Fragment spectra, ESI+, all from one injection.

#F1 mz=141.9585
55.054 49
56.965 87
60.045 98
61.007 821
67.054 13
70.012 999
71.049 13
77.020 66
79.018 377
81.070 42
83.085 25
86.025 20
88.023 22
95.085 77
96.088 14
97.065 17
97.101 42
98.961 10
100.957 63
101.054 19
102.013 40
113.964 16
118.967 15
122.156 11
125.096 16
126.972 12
Formula: undetermined. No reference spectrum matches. RT 9.6 min.

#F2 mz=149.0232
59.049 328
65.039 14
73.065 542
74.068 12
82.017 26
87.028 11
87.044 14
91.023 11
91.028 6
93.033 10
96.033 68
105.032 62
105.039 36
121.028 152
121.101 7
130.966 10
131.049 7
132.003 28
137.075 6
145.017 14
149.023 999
Composition C8H5O3+; not identified further. May be an in-source fragment. RT 9.5 min.

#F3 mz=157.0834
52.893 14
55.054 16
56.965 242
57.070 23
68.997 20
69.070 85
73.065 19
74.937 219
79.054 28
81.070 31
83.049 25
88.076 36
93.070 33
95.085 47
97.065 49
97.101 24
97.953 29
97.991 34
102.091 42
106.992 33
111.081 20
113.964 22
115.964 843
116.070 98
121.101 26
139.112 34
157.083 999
Composition C6H14NaO3+; not identified further. Another ion of the same compound would help confirm this. Much of the strong signal is not assigned to this ion. RT 9.5 min.

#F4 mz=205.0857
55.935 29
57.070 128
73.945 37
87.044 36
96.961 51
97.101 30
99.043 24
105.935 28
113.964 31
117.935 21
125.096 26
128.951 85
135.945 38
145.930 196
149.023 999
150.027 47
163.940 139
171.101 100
Tentatively Monobutyl phthalate, CCCCOC(=O)c1ccccc1C(=O)O or a related isomer (C12H14O4, [M+H-H2O]+). RT 9.5 min.
Ranked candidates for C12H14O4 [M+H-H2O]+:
  Monobutyl phthalate, CCCCOC(=O)c1ccccc1C(=O)O, p=0.27
  not listed, p=0.73
Peak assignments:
  57.070: C4H9+
  149.023: C8H5O3+ loss of C4H8

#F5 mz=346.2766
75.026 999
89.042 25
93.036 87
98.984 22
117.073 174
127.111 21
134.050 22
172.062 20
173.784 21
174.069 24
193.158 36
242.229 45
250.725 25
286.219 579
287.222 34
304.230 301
Precursor loses C3H6 to 304.230. Formula candidates: C19H40NO2S+, score 0.11. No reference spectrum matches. RT 9.6 min.

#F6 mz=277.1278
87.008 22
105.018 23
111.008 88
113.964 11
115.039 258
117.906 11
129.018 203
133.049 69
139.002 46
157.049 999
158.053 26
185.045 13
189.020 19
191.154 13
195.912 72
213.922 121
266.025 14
Tentatively Triethyl citrate, CCOC(=O)CC(O)(CC(=O)OCC)C(=O)OCC (C12H20O7, [M+H]+). Likely class: Carboxylic acids and derivatives. RT 9.5 min.
Ranked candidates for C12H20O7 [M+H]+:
  Triethyl citrate, CCOC(=O)CC(O)(CC(=O)OCC)C(=O)OCC, p=0.62
  triethyl 1-hydroxypropane-1,2,3-tricarboxylate, CCOC(=O)CC(C(=O)OCC)C(O)C(=O)OCC, p=0.03
  2,5-diethoxy-3-ethoxycarbonyl-5-oxopentanoic acid, CCOC(=O)CC(C(=O)OCC)C(OCC)C(=O)O, p=0.03
  not listed, p=0.32
Peak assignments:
  111.008: C5H3O3+
  115.039: C5H7O3+
  129.018: C5H5O4+
  133.049: C5H9O4+
  157.049: C7H9O4+

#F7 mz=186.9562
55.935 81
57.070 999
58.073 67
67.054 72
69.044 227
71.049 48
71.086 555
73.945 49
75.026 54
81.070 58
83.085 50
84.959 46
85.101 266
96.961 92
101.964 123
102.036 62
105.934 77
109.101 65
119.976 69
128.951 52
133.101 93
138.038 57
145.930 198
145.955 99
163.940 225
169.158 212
Likely inorganic or metal-containing ion. A better scan would help confirm this. RT 9.7 min.

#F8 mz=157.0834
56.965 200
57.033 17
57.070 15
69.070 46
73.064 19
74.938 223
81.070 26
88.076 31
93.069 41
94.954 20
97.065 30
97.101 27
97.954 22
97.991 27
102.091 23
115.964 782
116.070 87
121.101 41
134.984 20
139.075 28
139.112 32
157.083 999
Composition C6H14NaO3+; not identified further. Another ion of the same compound would help confirm this. Much of the strong signal is not assigned to this ion. RT 9.7 min.

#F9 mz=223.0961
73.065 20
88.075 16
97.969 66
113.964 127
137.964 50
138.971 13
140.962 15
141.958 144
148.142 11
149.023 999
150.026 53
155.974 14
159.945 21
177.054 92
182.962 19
Tentatively Diethyl phthalate, CCOC(=O)c1ccccc1C(=O)OCC (C12H14O4, [M+H]+). Likely class: Benzene and substituted derivatives. RT 9.6 min.
Ranked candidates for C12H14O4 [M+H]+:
  Diethyl phthalate, CCOC(=O)c1ccccc1C(=O)OCC, p=0.63
  not listed, p=0.37
Peak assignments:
  149.023: C8H5O3+ loss of C4H10O
  177.054: C10H9O3+ loss of C2H6O

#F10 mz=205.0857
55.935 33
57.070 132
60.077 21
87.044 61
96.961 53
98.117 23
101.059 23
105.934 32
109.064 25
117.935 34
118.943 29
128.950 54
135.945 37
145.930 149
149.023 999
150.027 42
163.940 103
Composition C12H13O3+; not identified further. A better scan would help confirm this. RT 9.7 min.
Ranked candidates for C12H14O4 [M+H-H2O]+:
  Diethyl phthalate, CCOC(=O)c1ccccc1C(=O)OCC, p=0.24
  Monobutyl phthalate, CCCCOC(=O)c1ccccc1C(=O)O, p=0.07
  not listed, p=0.69
Peak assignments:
  57.070: C4H9+
  87.044: C4H7O2+
  149.023: C8H5O3+ loss of C4H8

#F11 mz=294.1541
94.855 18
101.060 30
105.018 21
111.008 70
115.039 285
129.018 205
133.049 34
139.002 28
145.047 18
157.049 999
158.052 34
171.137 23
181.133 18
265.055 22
[M+NH4]+ of C12H20O7, probably Triethyl citrate, CCOC(=O)CC(O)(CC(=O)OCC)C(=O)OCC. Likely class: Carboxylic acids and derivatives. RT 9.5 min.
Ranked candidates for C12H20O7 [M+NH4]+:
  Triethyl citrate, CCOC(=O)CC(O)(CC(=O)OCC)C(=O)OCC, p=0.87
  not listed, p=0.13
Peak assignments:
  111.008: C5H3O3+
  115.039: C5H7O3+
  129.018: C5H5O4+
  157.049: C7H9O4+

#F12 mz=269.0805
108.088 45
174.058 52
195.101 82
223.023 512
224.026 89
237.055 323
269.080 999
Tentative composition C16H13O4+. RT 9.5 min.

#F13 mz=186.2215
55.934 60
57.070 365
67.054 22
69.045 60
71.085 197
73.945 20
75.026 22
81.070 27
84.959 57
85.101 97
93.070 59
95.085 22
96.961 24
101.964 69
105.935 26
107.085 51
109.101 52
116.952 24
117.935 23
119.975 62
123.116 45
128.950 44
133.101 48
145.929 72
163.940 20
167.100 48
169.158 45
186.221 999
Composition C12H28N+; not identified further. RT 9.6 min.

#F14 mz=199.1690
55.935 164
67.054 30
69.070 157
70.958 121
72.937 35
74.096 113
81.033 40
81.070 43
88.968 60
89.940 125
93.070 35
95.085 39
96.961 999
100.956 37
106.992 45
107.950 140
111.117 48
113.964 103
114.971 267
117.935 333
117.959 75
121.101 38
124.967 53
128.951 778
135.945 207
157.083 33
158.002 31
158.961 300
Tentative composition C12H23O2+. Much of the strong signal is not assigned to this ion. RT 9.5 min.

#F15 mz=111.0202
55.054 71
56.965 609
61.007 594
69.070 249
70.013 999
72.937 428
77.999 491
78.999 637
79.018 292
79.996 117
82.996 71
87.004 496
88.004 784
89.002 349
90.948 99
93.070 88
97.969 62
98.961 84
Formula: undetermined. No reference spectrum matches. RT 9.7 min.

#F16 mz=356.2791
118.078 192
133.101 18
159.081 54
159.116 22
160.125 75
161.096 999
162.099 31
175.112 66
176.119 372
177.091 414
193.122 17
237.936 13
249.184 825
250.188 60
Tentatively 1,4-bis(2-tert-butylperoxypropan-2-yl)benzene, CC(C)(C)OOC(C)(C)c1ccc(C(C)(C)OOC(C)(C)C)cc1 (C20H34O4, [M+NH4]+). RT 9.6 min.
Ranked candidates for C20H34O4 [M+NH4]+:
  1,4-bis(2-tert-butylperoxypropan-2-yl)benzene, CC(C)(C)OOC(C)(C)c1ccc(C(C)(C)OOC(C)(C)C)cc1, p=0.57
  not listed, p=0.43
Peak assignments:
  118.078: C9H10+•
  159.081: C11H11O+
  161.096: C11H13O+
  175.112: C12H15O+
  176.119: C12H16O+•
  177.091: C11H13O2+

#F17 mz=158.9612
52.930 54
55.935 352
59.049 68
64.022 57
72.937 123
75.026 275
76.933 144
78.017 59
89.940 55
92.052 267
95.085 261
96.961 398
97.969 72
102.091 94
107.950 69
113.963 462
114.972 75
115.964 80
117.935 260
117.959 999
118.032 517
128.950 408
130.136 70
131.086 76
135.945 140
Likely inorganic or metal-containing ion. RT 9.6 min.

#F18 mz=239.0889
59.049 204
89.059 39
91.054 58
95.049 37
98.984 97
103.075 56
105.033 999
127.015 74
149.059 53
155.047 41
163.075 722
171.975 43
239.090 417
Tentatively Lactone G (AA-DEG), O=C1CCCCC(=O)OCCOCCO1 (C10H16O5, [M+Na]+). Another ion of the same compound would help confirm this. RT 9.6 min.
Peak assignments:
  59.049: C3H7O+
  91.054: C7H7+
  103.075: C5H11O2+
  105.033: C7H5O+
  149.059: C9H9O2+ loss of CH7NaO3
  163.075: C10H11O2+ loss of H5NaO3
  239.090: C10H16NaO5+ (precursor)

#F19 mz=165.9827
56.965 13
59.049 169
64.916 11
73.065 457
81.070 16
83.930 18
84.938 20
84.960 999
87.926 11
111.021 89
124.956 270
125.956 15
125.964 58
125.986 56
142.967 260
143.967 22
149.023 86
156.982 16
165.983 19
Likely inorganic or metal-containing ion. RT 9.6 min.

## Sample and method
Organisms in the study include: Aspergillaceae sp., Meruliaceae sp.
Instrument: Q Exactive Plus
Study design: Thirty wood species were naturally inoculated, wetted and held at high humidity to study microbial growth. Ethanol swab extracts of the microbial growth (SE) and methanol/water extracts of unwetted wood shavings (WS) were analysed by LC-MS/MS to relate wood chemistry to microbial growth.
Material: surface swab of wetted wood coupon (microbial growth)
Method: reverse phase LC-MS/MS, Q Exactive Plus
Extract: ethanol swab extract
Data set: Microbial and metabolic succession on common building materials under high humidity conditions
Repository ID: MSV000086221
